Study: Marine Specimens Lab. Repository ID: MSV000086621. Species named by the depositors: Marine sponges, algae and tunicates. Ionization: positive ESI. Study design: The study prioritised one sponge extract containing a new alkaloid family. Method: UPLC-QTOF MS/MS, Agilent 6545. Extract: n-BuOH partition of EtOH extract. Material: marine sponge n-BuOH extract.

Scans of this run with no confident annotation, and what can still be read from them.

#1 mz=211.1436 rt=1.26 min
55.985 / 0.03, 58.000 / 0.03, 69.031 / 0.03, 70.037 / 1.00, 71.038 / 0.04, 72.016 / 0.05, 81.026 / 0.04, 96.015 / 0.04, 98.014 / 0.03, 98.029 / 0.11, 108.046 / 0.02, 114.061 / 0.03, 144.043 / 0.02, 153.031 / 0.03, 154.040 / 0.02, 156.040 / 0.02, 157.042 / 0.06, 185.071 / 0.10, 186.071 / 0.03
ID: The ion is C11H19N2O2+. A better scan would help confirm this. Some main peaks are unassigned, so the spectrum may be mixed.

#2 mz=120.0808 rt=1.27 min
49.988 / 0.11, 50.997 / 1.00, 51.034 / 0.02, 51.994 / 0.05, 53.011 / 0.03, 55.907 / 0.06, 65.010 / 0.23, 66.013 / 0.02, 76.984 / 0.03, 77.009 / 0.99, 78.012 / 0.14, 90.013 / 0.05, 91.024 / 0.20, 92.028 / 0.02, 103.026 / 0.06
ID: The ion is C8H10N+. A better scan would help confirm this. Some main peaks are unassigned, so the spectrum may be mixed.

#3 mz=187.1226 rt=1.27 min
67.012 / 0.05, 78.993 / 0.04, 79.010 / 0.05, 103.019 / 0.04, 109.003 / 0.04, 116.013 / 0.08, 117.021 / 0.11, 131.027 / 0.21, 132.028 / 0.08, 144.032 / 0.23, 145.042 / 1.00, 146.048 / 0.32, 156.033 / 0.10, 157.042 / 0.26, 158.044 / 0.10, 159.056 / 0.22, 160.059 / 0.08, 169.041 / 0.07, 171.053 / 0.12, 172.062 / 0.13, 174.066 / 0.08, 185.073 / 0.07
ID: The ion is C12H15N2+. A better scan would help confirm this. Some main peaks are unassigned, so the spectrum may be mixed.

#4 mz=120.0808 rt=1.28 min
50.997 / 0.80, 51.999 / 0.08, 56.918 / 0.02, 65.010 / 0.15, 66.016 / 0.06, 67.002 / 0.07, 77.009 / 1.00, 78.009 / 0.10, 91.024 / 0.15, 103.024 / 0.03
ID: The ion is C8H10N+. A better scan would help confirm this. Some main peaks are unassigned, so the spectrum may be mixed.

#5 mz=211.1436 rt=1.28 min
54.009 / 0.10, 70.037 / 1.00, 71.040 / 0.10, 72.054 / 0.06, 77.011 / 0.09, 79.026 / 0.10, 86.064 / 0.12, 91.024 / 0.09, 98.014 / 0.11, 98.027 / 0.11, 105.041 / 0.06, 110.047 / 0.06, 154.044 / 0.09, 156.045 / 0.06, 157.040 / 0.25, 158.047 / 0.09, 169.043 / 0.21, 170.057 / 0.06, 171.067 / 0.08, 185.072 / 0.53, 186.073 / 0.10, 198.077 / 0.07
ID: The ion is C11H19N2O2+. A better scan would help confirm this. Some main peaks are unassigned, so the spectrum may be mixed.

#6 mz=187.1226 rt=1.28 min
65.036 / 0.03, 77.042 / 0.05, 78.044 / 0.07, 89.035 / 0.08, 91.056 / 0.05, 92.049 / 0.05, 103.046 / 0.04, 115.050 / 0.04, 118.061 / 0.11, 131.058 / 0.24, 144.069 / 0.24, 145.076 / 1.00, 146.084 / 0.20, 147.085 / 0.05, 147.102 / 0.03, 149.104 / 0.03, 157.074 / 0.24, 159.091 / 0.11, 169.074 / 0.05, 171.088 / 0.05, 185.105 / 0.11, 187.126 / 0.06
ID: Ion C12H15N2+, likely [M+H]+ of C12H14N2; structure open.
Peak formulas, by exact mass: 92.049 = C6H6N+ (C6H9N lost) | 145.076 = C9H9N2+ (C3H6 lost) | 157.074 = C10H9N2+ (C2H6 lost) | 159.091 = C10H11N2+ (C2H4 lost)

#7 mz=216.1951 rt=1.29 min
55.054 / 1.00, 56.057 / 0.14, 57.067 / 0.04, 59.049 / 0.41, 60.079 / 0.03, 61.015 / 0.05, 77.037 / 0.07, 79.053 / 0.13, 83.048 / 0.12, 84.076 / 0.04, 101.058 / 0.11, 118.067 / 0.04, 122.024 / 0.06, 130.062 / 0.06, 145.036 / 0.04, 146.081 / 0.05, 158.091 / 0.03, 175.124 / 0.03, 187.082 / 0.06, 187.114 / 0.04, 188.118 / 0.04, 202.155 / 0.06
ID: Best ion formula, uncertain: C12H26NO2+.
Peak formulas, by exact mass: 55.054 = C4H7+ (C8H19NO2 lost) | 59.049 = C3H7O+ (C9H19NO lost) | 77.037 = C6H5+ (C6H21NO2 lost) | 83.048 = C5H7O+ (C7H19NO lost) | 101.058 = C5H9O2+ (C7H17N lost)

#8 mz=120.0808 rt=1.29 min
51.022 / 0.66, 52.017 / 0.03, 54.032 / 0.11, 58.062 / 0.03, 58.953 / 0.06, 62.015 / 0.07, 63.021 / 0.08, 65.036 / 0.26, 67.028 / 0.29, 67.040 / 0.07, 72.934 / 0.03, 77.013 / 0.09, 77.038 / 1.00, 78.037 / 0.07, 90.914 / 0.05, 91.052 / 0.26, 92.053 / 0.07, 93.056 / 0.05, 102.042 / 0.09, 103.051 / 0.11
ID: Best ion formula, uncertain: C8H10N+. Possibly formed in the source.
Peak formulas, by exact mass: 51.022 = C4H3+ (C4H7N lost) | 63.021 = C5H3+ (C3H7N lost) | 77.038 = C6H5+ (C2H5N lost)
